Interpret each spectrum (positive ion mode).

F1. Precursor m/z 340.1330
[69.0451]=0.052 = C3H5N2+ / [107.0493]=0.198 = C7H7O+ / [122.0602]=0.041 = C7H8NO+ / [126.0375]=0.044 = C6H8NS+ / [128.0532]=0.042 = C6H10NS+ /
[136.0762]=0.044 = C8H10NO+ / [143.0640]=0.045 = C6H11N2S+ / [160.0428]=0.101 = C6H10NO2S+ / [163.0868]=0.055 = C9H11N2O+ / [174.0586]=0.033 /
[189.0696]=1.000 = C7H13N2O2S+ / [190.0735]=0.060 / [191.0818]=0.044 = C10H11N2O2+ / [229.0643]=0.119 = C9H13N2O3S+ / [277.1008]=0.040 /
[295.1117]=0.046 = C14H19N2O3S+ loss of CH3NO / [305.0956]=0.054 = C15H17N2O3S+ loss of H2O + NH3 / [323.1062]=0.499 = C15H19N2O4S+ loss of NH3 / [324.1095]=0.097
Result: Best ion formula, uncertain: C15H22N3O4S+. Likely class: Carboxylic acids and derivatives. Retention 0.5 min.

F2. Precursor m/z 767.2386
[69.0451]=0.047 = C3H5N2+ / [107.0492]=0.147 = C7H7O+ / [113.0348]=0.051 = C4H5N2O2+ / [114.0376]=0.044 = C5H8NS+ / [122.0604]=0.032 /
[141.0302]=0.032 / [160.0428]=0.476 = C6H10NO2S+ / [163.0871]=0.056 = C9H11N2O+ / [180.0658]=0.032 / [180.9148]=0.032 /
[183.0591]=0.136 = C8H11N2OS+ / [189.0697]=1.000 / [190.0734]=0.033 / [191.0815]=0.065 = C10H11N2O2+ / [229.0645]=0.143 /
[243.1123]=0.032 / [273.0545]=0.061 / [277.1010]=0.085 / [295.1116]=0.063 / [305.0952]=0.069 /
[321.0909]=0.064 / [323.1064]=0.993 / [324.1096]=0.191 / [324.1263]=0.030 / [349.0864]=0.045 /
[367.0959]=0.330 / [368.0996]=0.087 / [384.1220]=0.045 / [449.3838]=0.032 / [452.5495]=0.035 /
[514.1108]=0.036 / [551.8689]=0.042
Result: Best ion formula, uncertain: C32H43N6O12S2+. Likely class: Carboxylic acids and derivatives. Retention 0.5 min.
Structure candidates for C16H21N3O6S [2M+H]+, most likely first: amoxicilloic acid, CC1(C)SC(C(NC(=O)C(N)c2ccc(O)cc2)C(=O)O)NC1C(=O)O (0.30); CC(C)(S)C(N=CC(NC(=O)C(N)c1ccc(O)cc1)C(=O)O)C(=O)O (0.06); other (0.64)

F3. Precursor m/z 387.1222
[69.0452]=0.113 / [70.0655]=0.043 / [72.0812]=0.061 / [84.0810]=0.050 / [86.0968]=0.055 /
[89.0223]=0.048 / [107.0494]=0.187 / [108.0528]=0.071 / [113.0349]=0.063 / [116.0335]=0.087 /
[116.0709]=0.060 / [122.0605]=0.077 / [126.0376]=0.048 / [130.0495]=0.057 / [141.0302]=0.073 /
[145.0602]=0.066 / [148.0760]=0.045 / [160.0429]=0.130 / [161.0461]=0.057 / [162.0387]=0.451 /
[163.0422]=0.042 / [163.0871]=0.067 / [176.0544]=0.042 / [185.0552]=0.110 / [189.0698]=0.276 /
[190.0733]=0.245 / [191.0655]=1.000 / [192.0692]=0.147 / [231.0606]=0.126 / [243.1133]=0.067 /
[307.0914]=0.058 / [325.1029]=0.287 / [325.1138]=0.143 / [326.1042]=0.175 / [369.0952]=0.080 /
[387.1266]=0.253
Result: By mass alone: 141.0302 C5H5N2O3+, 122.0605 C7H8NO+, 116.0709 C5H10NO2+, 113.0349 C4H5N2O2+, 107.0494 C7H7O+, 86.0968 C5H12N+, 72.0812 C4H10N+, 69.0452 C3H5N2+. Retention 0.5 min.

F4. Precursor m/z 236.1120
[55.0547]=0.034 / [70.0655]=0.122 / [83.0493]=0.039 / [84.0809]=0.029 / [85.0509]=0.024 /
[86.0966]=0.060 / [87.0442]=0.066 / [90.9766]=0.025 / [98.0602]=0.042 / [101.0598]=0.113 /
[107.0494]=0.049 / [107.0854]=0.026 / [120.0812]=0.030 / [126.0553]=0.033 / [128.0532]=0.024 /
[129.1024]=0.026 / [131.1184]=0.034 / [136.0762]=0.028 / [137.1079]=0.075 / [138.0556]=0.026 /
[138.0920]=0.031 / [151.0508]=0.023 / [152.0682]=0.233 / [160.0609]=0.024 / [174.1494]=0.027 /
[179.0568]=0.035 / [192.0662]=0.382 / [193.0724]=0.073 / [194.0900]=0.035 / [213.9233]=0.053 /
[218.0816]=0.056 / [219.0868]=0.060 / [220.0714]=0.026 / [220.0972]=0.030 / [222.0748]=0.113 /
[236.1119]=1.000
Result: Losses from the precursor: NH3 to 219.0868. By mass alone: 160.0609 C6H10NO4+, 138.0920 C8H12NO+, 136.0762 C8H10NO+, 131.1184 C6H15N2O+, 129.1024 C6H13N2O+, 120.0812 C8H10N+, 107.0854 C8H11+, 107.0494 C7H7O+, 101.0598 C5H9O2+, 98.0602 C5H8NO+, 87.0442 C4H7O2+, 86.0966 C5H12N+, 84.0809 C5H10N+, 83.0493 C5H7O+, 70.0655 C4H8N+, 55.0547 C4H7+. Retention 0.5 min.

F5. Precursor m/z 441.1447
[58.9174]=0.038 / [60.9161]=0.046 / [74.9541]=0.046 / [75.0556]=0.096 = C2H7N2O+ / [100.0394]=0.077 = C4H6NO2+ /
[107.0495]=0.073 = C7H7O+ / [122.0604]=0.813 = C7H8NO+ / [128.0533]=0.339 = C6H10NS+ / [128.1387]=0.046 / [146.0635]=0.056 = C6H12NOS+ /
[152.9634]=0.057 / [160.0426]=0.053 = C6H10NO2S+ / [174.0587]=1.000 = C7H12NO2S+ / [179.0819]=0.793 = C9H11N2O2+ / [189.0697]=0.417 /
[191.0855]=0.316 / [206.0928]=0.189 = C10H12N3O2+ / [245.7524]=0.050 / [287.3220]=0.052 / [306.1526]=0.061 = C17H24NO2S+ /
[323.1062]=0.203 = C15H19N2O4S+ / [397.1549]=0.082 = C17H25N4O5S+ loss of CO2
Result: Likely formula C18H24N4O7S ([M+H]+, ion C18H25N4O7S+). Likely class: Carboxylic acids and derivatives. Retention 0.5 min.

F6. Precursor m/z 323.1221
[54.0233]=0.028 / [60.0562]=0.033 / [65.0828]=0.030 / [72.0811]=0.038 = C4H10N+ / [83.0493]=0.057 = C5H7O+ /
[84.0809]=0.070 = C5H10N+ / [85.9553]=0.030 / [86.0965]=0.045 = C5H12N+ / [91.8892]=0.037 / [107.0494]=0.060 = C7H7O+ /
[120.0809]=0.047 = C8H10N+ / [122.0714]=0.033 / [127.0393]=0.056 = C6H7O3+ / [189.0695]=0.363 / [193.0832]=0.058 /
[226.0687]=0.054 = C8H13NNaO5+ loss of C5H7NO / [291.0466]=0.033 / [305.1124]=0.049 = C13H18N2NaO5+ loss of H2O / [306.1529]=0.034 / [314.8021]=0.033 /
[316.8777]=0.040 / [323.1216]=1.000 = C13H20N2NaO6+ precursor
Result: Best ion formula, uncertain: C13H20N2NaO6+. This ion alone may not settle the call. Retention 0.5 min.

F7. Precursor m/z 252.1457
[98.0714]=0.028 = C4H8N3+ / [182.0929]=0.069 = C8H12N3O2+ loss of C3H6N2 / [189.1142]=0.019 / [207.0881]=0.255 = C9H11N4O2+ loss of C2H7N / [208.0913]=0.024 /
[220.0955]=0.022 / [235.1191]=0.497 = C11H15N4O2+ loss of NH3 / [236.1229]=0.058 / [252.1457]=1.000 = C11H18N5O2+ precursor
Result: Likely formula C11H17N5O2 ([M+H]+, ion C11H18N5O2+). Retention 0.6 min.

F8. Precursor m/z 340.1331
[69.0451]=0.051 = C3H5N2+ / [107.0493]=0.197 = C7H7O+ / [122.0603]=0.061 = C7H8NO+ / [126.0376]=0.046 = C6H8NS+ / [128.0533]=0.039 /
[143.0642]=0.053 = C6H11N2S+ / [160.0429]=0.121 = C6H10NO2S+ / [163.0869]=0.041 = C9H11N2O+ / [189.0697]=1.000 = C7H13N2O2S+ / [190.0733]=0.086 /
[191.0820]=0.048 = C10H11N2O2+ / [229.0645]=0.126 = C9H13N2O3S+ / [295.1118]=0.051 = C14H19N2O3S+ loss of CH3NO / [305.0960]=0.084 = C15H17N2O3S+ loss of H2O + NH3 / [323.1062]=0.621 = C15H19N2O4S+ loss of NH3 /
[324.1096]=0.091
Result: [M+H]+ of C15H21N3O4S, probably CC1(C)SC(CNC(=O)C(N)c2ccc(O)cc2)NC1C(=O)O. Likely class: Carboxylic acids and derivatives. Retention 0.8 min.
Structure candidates for C15H21N3O4S [M+H]+, most likely first: CC1(C)SC(CNC(=O)C(N)c2ccc(O)cc2)NC1C(=O)O (0.73); other (0.27)

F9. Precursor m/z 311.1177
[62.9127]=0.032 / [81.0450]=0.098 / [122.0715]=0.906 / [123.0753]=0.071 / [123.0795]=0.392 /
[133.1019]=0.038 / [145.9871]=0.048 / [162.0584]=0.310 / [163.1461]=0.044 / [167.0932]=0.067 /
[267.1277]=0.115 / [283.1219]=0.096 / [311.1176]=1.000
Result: Losses from the precursor: CO to 283.1219, CO2 to 267.1277. Formula candidates: C13H19N4O3S+ 0.75. Top candidate: [M+H]+ of C13H18N4O3S. If C13H19N4O3S+: fragment formulas: 283.1219 C12H19N4O2S+, 267.1277 C12H19N4OS+, 167.0932 C7H11N4O+, 162.0584 C6H12NO2S+, 133.1019 C10H13+, 122.0715 C6H8N3+, 81.0450 C4H5N2+. Retention 0.8 min.

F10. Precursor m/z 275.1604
[100.0760]=0.041 = C5H10NO+ / [138.0919]=0.151 = C8H12NO+ / [166.0865]=0.217 = C9H12NO2+ / [184.0973]=0.750 = C9H14NO3+ loss of C3H9NO2 / [185.1009]=0.084 /
[212.0922]=1.000 = C10H14NO4+ loss of C2H9NO / [213.0955]=0.081 / [230.1025]=0.321 = C10H16NO5+ loss of C2H7N / [231.1065]=0.031
Result: Best ion formula, uncertain: C12H23N2O5+. Retention 0.8 min.

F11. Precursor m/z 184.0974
[84.0446]=0.035 / [84.9599]=0.124 / [95.0857]=0.033 / [100.0758]=0.132 = C5H10NO+ loss of C4H4O2 / [110.0967]=0.037 /
[113.9640]=0.197 / [114.9566]=0.065 / [114.9639]=0.075 / [114.9680]=0.072 / [115.9646]=0.046 /
[116.9723]=0.055 / [117.9800]=0.133 / [125.0601]=0.039 / [131.9747]=0.056 / [138.0918]=1.000 = C8H12NO+ loss of CH2O2 /
[139.0950]=0.095 / [142.0500]=0.063 = C6H8NO3+ loss of C3H6 / [161.9697]=0.041 / [166.0866]=0.190 = C9H12NO2+ loss of H2O / [184.0974]=0.180 = C9H14NO3+ precursor
Result: Best ion formula, uncertain: C9H14NO3+. Retention 0.9 min.

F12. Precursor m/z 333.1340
[69.0704]=0.067 = C5H9+ / [86.0966]=0.085 / [123.0444]=1.000 = C7H7O2+ / [134.0980]=0.060 / [137.0573]=0.499 /
[149.0601]=0.216 = C9H9O2+ / [161.0601]=0.169 = C10H9O2+ / [175.0762]=0.169 = C11H11O2+ / [187.0760]=0.088 = C12H11O2+ / [210.1968]=0.058 /
[221.8508]=0.051 / [237.0742]=0.074 / [279.1024]=0.097 = C18H15O3+ loss of 3 H2O / [297.1125]=0.351 = C18H17O4+ loss of 2 H2O
Result: Likely formula C18H20O6 ([M+H]+, ion C18H21O6+). Retention 0.9 min.
Structure candidates for C18H20O6 [M+H]+, most likely first: OCC1C(Cc2ccc(O)c(O)c2)COC1c1ccc(O)c(O)c1 (in silico) (0.09); OCC(=Cc1ccc(O)c(O)c1)C(CO)Cc1ccc(O)c(O)c1 (0.06); other (0.85)

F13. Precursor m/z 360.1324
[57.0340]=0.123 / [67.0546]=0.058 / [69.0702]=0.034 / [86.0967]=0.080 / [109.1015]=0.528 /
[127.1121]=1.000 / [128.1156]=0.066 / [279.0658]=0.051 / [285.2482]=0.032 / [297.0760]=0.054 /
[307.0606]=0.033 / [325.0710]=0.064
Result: By mass alone: 127.1121 C8H15O+, 109.1015 C8H13+, 86.0967 C5H12N+, 67.0546 C5H7+, 57.0340 C3H5O+. Formula candidates: C12H26NO9S+ 0.38; C19H17F3N3O+ 0.10. Retention 1.0 min.

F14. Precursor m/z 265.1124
[81.0450]=0.054 = C4H5N2+ / [101.9882]=0.037 / [113.9640]=0.039 / [114.0917]=0.317 = C6H12NO+ / [122.0716]=1.000 = C6H8N3+ /
[123.0751]=0.035 / [144.0481]=0.250 = C6H10NOS+ / [159.1173]=0.034
Result: Best ion formula, uncertain: C12H17N4OS+. Retention 1.1 min.

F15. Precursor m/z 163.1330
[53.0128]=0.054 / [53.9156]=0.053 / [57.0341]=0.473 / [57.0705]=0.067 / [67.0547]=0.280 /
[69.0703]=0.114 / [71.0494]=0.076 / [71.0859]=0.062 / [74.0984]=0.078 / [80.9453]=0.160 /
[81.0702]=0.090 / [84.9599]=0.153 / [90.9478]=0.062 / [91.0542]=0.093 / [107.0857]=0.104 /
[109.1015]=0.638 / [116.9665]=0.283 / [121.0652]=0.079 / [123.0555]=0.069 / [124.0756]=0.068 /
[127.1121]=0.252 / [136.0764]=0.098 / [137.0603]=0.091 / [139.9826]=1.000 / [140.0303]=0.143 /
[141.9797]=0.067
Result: Best ion formula, uncertain: C8H19O3+. This spectrum alone may not be enough to confirm it. Retention 1.2 min.

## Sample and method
Organism: Homo sapiens
Mass spectrometer: Q Exactive
Study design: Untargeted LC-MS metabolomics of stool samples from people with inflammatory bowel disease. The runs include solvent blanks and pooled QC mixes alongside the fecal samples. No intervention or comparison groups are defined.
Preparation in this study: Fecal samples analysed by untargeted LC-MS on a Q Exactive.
Material: feces
Clinical group: inflammatory bowel disease
Project: IBD Stool Samples Metabolomics
Repository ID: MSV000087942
